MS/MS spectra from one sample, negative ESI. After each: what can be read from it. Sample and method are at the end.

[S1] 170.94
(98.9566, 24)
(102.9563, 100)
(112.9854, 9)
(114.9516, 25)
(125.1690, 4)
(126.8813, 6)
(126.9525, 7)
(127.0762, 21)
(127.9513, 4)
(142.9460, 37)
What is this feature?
Reads as inorganic or metal-containing ion. Estimated probability 0.80. Elutes at 563 s. CE 30.

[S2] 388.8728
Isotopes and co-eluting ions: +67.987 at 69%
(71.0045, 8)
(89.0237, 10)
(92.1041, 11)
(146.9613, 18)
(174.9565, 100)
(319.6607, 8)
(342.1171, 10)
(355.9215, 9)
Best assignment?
Reads as inorganic or metal-containing ion. Estimated probability 0.65. Elutes at 560 s. CE 30.

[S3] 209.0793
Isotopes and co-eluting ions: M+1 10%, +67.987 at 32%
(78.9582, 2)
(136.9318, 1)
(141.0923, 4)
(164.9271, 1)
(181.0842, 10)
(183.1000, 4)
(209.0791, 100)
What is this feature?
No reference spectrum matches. Formula: undetermined. By mass alone: 141.0923 C8H13O2-. Elutes at 560 s. CE 30.

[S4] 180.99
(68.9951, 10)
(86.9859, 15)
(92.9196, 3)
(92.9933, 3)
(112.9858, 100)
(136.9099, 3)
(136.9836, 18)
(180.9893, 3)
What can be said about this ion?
Reads as inorganic or metal-containing ion. Estimated probability 0.80. The spectrum may be mixed. Elutes at 567 s. CE 30.

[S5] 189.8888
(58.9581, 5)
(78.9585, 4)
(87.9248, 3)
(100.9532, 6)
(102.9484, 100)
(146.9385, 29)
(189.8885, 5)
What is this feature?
Reads as inorganic or metal-containing ion. Estimated probability 0.80. The spectrum may be mixed. Elutes at 560 s. CE 30.

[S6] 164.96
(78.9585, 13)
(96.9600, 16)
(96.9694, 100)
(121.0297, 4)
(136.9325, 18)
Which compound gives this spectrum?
Reads as inorganic or metal-containing ion. Estimated probability 0.80. Elutes at 565 s. CE 30.

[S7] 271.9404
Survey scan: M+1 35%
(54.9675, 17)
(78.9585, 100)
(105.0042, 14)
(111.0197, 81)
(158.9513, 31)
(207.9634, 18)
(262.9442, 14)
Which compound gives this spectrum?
Reads as inorganic or metal-containing ion. Estimated probability 0.65. Elutes at 566 s. CE 30.

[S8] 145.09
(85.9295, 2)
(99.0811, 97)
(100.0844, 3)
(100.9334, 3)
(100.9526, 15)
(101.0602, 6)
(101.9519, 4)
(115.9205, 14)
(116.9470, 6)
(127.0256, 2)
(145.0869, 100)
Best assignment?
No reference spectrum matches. Formula: undetermined. Elutes at 563 s. CE 30.

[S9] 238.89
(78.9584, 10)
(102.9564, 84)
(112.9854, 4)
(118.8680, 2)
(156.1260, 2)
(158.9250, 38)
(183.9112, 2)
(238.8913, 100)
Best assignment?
Reads as inorganic or metal-containing ion. Estimated probability 0.80. The spectrum may be mixed. Elutes at 559 s. CE 30.

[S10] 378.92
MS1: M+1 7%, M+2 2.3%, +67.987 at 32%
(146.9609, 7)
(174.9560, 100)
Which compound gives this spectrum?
Reads as inorganic or metal-containing ion. Estimated probability 0.80. Elutes at 560 s. CE 30.

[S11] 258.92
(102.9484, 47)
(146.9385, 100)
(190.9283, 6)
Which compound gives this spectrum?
Reads as inorganic or metal-containing ion. Estimated probability 0.80. Elutes at 567 s. CE 30.

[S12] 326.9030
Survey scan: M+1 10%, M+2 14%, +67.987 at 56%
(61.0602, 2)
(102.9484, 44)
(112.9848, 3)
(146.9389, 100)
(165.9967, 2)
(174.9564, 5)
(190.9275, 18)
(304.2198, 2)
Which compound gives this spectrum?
Reads as inorganic or metal-containing ion. Estimated probability 0.80. Elutes at 560 s. CE 30.

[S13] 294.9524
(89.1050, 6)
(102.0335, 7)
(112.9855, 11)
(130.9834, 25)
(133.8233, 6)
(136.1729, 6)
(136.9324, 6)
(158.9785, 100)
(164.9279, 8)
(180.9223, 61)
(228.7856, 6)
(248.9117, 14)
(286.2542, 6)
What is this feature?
Reads as inorganic or metal-containing ion. Estimated probability 0.80. The spectrum may be mixed. Elutes at 563 s. CE 30.

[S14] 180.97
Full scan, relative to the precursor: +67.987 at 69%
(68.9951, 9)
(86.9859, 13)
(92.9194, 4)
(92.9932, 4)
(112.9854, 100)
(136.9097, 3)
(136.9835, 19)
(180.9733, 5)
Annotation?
Reads as inorganic or metal-containing ion. Estimated probability 0.80. Elutes at 564 s. CE 30.

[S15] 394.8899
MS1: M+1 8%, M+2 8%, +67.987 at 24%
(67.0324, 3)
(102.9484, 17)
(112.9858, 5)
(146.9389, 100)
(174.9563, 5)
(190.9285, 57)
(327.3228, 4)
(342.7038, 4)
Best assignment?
Reads as inorganic or metal-containing ion. Estimated probability 0.80. Elutes at 566 s. CE 30.

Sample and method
Species: Zea mays
Mass spectrometer: Thermo Q Exactive Orbitrap
Study design: Maize plants were grown under different temperature regimes (normal, hot day, hot day and hot night). Developing kernels were sampled at several days after pollination.
Treatment: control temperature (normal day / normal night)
Material: Maize kernel
Method: negative mode
Time: 16 days after pollination
Sample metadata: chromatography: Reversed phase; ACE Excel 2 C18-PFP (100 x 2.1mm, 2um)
Study: 2014 Biotron Experiment Metabolites
Repository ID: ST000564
